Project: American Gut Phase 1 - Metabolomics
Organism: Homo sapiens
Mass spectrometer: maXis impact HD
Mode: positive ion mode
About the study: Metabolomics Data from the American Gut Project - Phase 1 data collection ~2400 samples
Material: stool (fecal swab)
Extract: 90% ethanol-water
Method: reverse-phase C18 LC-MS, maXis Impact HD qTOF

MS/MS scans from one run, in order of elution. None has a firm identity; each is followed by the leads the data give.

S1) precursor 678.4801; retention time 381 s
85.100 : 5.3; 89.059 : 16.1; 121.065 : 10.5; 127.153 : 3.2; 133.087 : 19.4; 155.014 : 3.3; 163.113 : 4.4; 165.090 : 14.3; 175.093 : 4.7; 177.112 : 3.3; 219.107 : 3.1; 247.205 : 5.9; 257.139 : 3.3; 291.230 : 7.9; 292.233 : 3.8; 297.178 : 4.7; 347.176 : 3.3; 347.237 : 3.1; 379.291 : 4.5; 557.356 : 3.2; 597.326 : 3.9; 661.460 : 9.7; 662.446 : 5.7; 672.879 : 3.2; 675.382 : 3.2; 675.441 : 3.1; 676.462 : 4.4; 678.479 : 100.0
Tentative composition C35H68NO11+.
Annotated peaks: 678.479: precursor | 662.446: C34H64NO11+ (CH4 lost) | 347.237: C25H31O+ | 291.230: C19H31O2+ | 257.139: C13H21O5+ | 247.205: C17H27O+ | 177.112: C8H17O4+ | 165.090: C10H13O2+ | 121.065: C8H9O+ | 89.059: C4H9O2+ | 85.100: C6H13+

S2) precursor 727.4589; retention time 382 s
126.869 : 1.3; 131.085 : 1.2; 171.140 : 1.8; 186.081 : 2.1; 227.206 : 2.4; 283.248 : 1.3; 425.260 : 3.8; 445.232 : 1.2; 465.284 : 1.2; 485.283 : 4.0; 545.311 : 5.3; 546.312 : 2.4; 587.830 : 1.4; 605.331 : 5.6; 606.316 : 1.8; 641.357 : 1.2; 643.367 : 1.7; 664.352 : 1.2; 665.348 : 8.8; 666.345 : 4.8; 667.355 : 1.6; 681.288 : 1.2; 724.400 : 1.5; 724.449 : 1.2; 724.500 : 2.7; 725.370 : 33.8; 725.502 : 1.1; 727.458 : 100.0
Tentative composition C37H68NaO12+. Another ion of the same compound would help confirm this.

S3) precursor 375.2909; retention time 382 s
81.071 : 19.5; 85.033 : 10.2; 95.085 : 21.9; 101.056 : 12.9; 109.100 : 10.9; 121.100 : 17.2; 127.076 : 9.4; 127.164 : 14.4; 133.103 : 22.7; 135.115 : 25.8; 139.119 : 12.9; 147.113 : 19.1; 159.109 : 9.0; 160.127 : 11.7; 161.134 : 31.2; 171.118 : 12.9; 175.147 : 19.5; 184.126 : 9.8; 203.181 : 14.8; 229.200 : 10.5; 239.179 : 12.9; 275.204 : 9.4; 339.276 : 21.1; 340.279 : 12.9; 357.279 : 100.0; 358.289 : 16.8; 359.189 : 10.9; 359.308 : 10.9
Ion formula C24H39O3+; adduct and structure open.

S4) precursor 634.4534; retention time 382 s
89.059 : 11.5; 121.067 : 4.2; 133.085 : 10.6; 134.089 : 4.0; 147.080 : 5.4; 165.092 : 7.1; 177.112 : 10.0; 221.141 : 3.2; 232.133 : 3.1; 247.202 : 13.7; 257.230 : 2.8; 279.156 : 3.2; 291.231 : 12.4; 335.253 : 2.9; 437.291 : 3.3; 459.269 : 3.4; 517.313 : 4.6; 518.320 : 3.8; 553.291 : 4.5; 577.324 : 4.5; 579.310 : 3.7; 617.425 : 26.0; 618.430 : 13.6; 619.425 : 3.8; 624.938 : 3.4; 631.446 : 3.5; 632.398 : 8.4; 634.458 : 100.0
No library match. No formula scored well. Losses from the precursor: NH3 to 617.425. Fragments with one fitting formula: 89.059 C4H9O2+. Often a marker: 89.059 (polyethylene glycol unit); isomers are possible.

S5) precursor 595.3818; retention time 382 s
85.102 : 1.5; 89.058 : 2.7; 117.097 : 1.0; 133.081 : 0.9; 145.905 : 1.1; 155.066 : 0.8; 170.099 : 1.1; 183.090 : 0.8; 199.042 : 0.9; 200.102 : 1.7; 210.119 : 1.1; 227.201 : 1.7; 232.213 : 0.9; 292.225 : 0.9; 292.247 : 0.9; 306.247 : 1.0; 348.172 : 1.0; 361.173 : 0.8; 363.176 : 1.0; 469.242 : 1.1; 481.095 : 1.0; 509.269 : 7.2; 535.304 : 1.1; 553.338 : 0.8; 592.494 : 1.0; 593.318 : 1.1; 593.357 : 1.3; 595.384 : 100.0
Tentative composition C31H56NaO9+. A better scan would help confirm this.

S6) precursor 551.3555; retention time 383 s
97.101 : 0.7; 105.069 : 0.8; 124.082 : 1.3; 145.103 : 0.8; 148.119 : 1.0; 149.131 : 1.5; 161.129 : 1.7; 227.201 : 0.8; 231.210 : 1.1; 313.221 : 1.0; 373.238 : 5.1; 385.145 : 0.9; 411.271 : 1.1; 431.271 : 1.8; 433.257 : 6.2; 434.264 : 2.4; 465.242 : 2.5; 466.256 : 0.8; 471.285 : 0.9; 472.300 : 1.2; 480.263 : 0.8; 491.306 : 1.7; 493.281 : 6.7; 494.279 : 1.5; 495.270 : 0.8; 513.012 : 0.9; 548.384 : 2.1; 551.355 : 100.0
Tentative composition C31H51O8+. A better scan would help confirm this.
Annotated peaks: 551.355: precursor | 493.281: C27H41O8+ (C4H10 lost) | 472.300: C25H44O8+• | 466.256: C25H38O8+• | 434.264: C25H38O6+• | 433.257: C25H37O6+ | 411.271: C23H39O6+ | 373.238: C23H33O4+ | 231.210: C17H27+ | 227.201: C14H27O2+ | 149.131: C11H17+ | 105.069: C8H9+ | 97.101: C7H13+

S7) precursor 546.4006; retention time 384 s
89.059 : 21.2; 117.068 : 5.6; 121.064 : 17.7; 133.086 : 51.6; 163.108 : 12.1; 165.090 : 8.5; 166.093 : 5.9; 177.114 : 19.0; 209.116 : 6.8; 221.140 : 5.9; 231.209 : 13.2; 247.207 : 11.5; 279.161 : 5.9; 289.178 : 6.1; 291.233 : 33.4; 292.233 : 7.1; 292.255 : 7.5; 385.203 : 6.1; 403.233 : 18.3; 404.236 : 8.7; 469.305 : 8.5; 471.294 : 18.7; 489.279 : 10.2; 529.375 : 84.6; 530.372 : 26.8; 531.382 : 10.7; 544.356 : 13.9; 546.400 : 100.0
Tentative composition C29H56NO8+.
Annotated peaks: 546.400: precursor | 529.375: C29H53O8+ (NH3 lost) | 403.233: C20H35O8+ | 291.233: C19H31O2+ | 289.178: C18H25O3+ | 231.209: C17H27+ | 209.116: C12H17O3+ | 165.090: C10H13O2+ | 121.064: C8H9O+

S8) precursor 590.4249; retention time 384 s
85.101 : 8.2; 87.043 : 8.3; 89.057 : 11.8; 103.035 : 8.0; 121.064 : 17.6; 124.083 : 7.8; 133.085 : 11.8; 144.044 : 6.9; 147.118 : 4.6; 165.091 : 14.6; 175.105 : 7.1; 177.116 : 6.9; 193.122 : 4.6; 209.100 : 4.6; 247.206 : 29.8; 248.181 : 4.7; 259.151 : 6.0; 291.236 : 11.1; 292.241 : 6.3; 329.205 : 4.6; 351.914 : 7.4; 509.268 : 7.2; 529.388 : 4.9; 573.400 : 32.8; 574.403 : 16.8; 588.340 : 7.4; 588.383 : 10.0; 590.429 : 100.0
Tentative composition C31H60NO9+.

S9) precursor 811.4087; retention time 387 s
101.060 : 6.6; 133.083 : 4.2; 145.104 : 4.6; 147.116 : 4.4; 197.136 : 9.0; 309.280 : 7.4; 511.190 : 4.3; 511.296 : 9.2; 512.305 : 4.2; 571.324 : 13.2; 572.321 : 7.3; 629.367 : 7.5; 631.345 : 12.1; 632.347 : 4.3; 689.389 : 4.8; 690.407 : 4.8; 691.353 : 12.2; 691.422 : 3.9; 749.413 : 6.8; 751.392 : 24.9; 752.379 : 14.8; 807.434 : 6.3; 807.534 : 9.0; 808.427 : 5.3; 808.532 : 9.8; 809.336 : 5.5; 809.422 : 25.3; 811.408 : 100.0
Tentative composition C39H64NaO16+. A better scan would help confirm this.

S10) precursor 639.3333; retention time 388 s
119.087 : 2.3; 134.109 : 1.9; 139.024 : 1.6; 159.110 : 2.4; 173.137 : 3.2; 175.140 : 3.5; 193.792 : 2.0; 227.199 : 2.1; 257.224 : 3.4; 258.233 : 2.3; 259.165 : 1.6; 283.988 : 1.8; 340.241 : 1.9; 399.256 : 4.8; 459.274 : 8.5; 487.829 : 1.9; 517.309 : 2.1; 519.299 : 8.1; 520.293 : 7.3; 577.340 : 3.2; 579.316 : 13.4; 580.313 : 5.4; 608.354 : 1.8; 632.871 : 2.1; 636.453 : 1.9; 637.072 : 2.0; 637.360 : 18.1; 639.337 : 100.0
Tentative composition C31H52NaO12+. A better scan would help confirm this.

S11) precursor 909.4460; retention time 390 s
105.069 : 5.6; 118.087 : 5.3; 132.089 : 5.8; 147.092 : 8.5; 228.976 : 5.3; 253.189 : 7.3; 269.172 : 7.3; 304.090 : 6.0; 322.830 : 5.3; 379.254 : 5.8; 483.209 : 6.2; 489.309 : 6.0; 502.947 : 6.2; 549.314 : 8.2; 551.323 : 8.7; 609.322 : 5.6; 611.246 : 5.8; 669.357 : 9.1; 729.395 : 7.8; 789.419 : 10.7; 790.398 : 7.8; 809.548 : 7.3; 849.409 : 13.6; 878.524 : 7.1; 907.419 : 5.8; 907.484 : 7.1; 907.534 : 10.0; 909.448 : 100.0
Tentative composition C44H70NaO18+. A better scan would help confirm this.

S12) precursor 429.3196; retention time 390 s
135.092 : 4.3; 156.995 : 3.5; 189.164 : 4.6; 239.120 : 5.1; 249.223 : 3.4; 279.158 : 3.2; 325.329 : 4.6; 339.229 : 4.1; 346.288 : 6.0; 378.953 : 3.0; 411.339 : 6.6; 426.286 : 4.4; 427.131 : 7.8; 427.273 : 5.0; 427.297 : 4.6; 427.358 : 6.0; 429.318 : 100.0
Tentative composition C24H45O6+. A better scan would help confirm this.

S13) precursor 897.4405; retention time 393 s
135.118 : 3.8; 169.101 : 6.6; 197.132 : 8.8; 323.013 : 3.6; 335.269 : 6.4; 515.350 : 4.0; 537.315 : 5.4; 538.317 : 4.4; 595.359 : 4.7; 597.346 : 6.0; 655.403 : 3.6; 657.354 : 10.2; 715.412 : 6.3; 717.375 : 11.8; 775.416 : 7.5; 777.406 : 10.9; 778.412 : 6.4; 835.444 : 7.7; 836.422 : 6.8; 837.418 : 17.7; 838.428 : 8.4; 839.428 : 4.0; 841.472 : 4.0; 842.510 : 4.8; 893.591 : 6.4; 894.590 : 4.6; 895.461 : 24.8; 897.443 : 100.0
Tentative composition C50H66NaO13+.
Annotated peaks: 897.443: precursor | 839.428: C48H64NaO11+ (C2H2O2 lost) | 837.418: C48H62NaO11+ (C2H4O2 lost) | 717.375: C44H54NaO7+ | 657.354: C42H50NaO5+ | 538.317: C38H43NaO+• | 197.132: C15H17+ | 169.101: C13H13+

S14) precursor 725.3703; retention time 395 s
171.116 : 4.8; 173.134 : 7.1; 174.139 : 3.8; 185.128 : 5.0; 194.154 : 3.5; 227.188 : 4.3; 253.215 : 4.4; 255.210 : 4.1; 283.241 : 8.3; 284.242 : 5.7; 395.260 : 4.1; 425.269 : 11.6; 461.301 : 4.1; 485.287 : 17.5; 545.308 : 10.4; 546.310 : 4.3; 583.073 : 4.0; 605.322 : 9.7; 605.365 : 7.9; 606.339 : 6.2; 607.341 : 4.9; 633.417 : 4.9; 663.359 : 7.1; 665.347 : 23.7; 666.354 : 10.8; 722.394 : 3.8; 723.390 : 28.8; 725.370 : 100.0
Tentative composition C35H58NaO14+. A better scan would help confirm this.

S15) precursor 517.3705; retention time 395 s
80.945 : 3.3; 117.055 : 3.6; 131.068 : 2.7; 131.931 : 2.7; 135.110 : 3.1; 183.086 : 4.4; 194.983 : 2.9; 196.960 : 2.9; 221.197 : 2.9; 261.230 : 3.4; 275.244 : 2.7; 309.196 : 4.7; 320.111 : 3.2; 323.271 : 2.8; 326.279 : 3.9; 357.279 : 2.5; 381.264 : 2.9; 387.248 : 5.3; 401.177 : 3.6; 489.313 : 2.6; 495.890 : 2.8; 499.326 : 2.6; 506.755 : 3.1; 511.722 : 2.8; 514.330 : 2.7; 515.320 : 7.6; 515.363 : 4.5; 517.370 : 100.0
Tentative composition C26H54NaO8+. Another ion of the same compound would help confirm this.

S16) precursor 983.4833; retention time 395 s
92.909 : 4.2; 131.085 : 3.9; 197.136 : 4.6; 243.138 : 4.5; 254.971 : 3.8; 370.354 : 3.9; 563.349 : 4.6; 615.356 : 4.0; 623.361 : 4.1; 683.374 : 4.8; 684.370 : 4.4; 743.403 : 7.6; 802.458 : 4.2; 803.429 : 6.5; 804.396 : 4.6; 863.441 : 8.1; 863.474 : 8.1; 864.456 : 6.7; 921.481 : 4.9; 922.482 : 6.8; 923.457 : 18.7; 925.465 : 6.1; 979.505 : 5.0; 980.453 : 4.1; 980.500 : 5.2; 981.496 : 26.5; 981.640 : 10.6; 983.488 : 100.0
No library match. No formula scored well. Losses from the precursor: C2H4O2 to 923.457. Fragments with one fitting formula: 131.085 C10H11+.

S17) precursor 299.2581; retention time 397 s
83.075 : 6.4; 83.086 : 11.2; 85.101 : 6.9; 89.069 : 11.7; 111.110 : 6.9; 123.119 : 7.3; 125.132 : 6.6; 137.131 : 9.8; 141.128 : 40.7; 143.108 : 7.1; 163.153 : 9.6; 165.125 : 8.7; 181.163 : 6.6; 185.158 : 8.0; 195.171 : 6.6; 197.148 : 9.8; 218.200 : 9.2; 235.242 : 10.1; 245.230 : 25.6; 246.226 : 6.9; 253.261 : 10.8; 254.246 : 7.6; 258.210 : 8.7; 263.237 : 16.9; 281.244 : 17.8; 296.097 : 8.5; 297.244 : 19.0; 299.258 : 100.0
Ion formula C18H35O3+; adduct and structure open.

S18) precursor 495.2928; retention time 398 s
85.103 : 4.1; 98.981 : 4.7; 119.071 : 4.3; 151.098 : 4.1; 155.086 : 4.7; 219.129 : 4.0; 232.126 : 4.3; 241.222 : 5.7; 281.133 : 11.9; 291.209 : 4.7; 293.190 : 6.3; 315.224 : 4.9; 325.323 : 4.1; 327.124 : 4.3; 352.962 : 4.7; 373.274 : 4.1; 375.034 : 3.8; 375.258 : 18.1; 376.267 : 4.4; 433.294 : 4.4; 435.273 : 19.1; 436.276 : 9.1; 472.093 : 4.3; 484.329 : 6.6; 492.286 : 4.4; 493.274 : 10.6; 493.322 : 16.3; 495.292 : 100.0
Tentative composition C25H44NaO8+.

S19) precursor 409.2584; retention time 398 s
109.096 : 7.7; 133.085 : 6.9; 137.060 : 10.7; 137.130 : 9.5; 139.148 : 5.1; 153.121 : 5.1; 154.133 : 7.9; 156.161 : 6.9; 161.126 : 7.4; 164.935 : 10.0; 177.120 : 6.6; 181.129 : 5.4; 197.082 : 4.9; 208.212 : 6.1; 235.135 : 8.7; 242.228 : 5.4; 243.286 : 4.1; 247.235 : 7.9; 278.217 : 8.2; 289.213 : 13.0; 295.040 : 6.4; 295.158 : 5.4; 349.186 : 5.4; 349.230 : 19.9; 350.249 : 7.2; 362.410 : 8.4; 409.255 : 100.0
Tentative composition C23H37O6+.
